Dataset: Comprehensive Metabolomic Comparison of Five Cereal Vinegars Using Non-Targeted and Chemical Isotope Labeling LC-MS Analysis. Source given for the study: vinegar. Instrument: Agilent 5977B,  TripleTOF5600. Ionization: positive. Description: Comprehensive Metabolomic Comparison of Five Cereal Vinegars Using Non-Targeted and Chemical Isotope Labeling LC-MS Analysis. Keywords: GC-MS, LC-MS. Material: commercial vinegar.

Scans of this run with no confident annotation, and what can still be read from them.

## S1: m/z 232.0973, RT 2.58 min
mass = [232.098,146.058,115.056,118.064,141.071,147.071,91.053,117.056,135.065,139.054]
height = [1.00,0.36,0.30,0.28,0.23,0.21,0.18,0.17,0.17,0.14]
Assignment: Composition C13H14NO3+; not identified further. This scan alone may not settle the call.

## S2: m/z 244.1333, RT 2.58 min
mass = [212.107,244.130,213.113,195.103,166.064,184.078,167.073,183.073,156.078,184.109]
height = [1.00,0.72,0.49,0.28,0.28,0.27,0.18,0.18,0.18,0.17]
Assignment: No confident match or formula.

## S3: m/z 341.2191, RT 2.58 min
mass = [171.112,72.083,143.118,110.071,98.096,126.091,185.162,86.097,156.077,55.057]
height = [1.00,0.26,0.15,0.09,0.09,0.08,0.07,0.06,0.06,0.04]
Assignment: Composition C16H29N4O4+; not identified further.

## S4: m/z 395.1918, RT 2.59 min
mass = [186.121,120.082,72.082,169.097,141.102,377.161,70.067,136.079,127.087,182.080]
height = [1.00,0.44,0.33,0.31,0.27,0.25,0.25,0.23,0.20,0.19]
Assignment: Best ion formula, uncertain: C18H27N4O6+.

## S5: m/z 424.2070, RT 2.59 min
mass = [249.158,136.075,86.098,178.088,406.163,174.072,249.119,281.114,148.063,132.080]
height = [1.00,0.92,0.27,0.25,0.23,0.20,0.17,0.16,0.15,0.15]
ion = ["","","","C10H12NO2+","","","","C13H17N2O5+","C8H8N2O+•",""]
Assignment: Tentatively Tyr-Leu-Glu, CC(C)CC(NC(=O)C(N)Cc1ccc(O)cc1)C(=O)NC(CCC(=O)O)C(=O)O or a related isomer (C20H29N3O7, [M+H]+). Estimated probability 0.51.

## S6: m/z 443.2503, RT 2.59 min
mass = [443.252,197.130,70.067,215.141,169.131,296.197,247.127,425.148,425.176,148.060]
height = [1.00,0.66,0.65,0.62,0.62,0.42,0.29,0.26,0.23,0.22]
ion = ["C20H35N4O7+ precursor","C10H17N2O2+","","C10H19N2O3+","","C15H26N3O3+","","","","C5H10NO4+"]
Assignment: Best ion formula, uncertain: C20H35N4O7+. Estimated probability 0.57.

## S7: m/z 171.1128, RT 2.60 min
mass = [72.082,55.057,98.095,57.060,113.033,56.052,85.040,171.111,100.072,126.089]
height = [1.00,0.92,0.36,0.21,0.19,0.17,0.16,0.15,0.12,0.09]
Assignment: Composition C8H15N2O2+; not identified further. This scan alone may not settle the call. Much of the strong signal is not assigned to this ion.

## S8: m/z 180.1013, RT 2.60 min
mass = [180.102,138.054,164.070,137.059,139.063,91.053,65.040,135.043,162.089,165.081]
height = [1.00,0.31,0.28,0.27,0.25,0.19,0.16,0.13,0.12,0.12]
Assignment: Composition C10H14NO2+; not identified further. This scan alone may not settle the call.

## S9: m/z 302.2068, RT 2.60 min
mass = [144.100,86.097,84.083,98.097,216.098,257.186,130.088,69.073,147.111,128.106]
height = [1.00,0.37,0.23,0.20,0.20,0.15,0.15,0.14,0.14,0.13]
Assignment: Composition C14H28N3O4+; not identified further. This scan alone may not settle the call. Much of the strong signal is not assigned to this ion.

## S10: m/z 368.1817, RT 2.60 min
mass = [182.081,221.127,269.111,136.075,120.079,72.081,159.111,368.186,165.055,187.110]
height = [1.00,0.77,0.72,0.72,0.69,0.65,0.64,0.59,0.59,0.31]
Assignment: Low-mass fragments fit 72.081 C4H10N+.

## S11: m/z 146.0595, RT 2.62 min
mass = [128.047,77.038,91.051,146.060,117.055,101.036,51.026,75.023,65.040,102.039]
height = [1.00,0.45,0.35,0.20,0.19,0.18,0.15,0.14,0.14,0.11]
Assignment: Composition C9H8NO+; not identified further. This scan alone may not settle the call.

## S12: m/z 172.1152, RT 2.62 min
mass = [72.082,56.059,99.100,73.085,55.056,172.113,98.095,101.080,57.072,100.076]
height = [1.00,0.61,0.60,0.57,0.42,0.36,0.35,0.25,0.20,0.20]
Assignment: Composition C8H15N2O2+; not identified further. What was isolated is the M+1 isotope of that ion.

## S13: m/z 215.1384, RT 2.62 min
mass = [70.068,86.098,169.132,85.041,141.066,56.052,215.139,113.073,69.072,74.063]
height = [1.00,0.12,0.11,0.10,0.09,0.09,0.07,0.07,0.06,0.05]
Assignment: Composition C10H19N2O3+; not identified further. This scan alone may not settle the call. Much of the strong signal is not assigned to this ion.

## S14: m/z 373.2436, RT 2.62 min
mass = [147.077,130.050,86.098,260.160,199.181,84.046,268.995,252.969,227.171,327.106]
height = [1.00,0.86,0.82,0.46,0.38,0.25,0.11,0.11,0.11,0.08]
ion = ["C5H11N2O3+","C5H8NO3+","C5H12N+","C11H22N3O4+","C11H23N2O+","","","","",""]
Assignment: Tentatively Ile-Ile-Gln, CCC(C)C(N)C(=O)NC(C(=O)NC(CCC(N)=O)C(=O)O)C(C)CC or a related isomer (C17H32N4O5, [M+H]+). Class: Polypeptides. Estimated probability 0.52.
Possible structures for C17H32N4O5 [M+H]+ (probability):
  Leu-Leu-Gln, CC(C)CC(N)C(=O)NC(CC(C)C)C(=O)NC(CCC(N)=O)C(=O)O 0.12
  Ile-Ile-Gln, CCC(C)C(N)C(=O)NC(C(=O)NC(CCC(N)=O)C(=O)O)C(C)CC 0.09
  Leu-Ile-Gln, CCC(C)C(NC(=O)C(N)CC(C)C)C(=O)NC(CCC(N)=O)C(=O)O 0.08
  Ile-Leu-Gln, CCC(C)C(N)C(=O)NC(CC(C)C)C(=O)NC(CCC(N)=O)C(=O)O 0.07
  not listed 0.64

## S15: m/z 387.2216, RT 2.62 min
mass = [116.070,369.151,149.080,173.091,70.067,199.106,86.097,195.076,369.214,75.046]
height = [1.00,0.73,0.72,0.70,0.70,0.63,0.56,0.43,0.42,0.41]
ion = ["","","","","","","C5H12N+","C9H11N2O3+","C17H29N4O5+",""]
Assignment: Likely formula C17H30N4O6 ([M+H]+, ion C17H31N4O6+). This scan alone may not settle the call. Estimated probability 0.75.
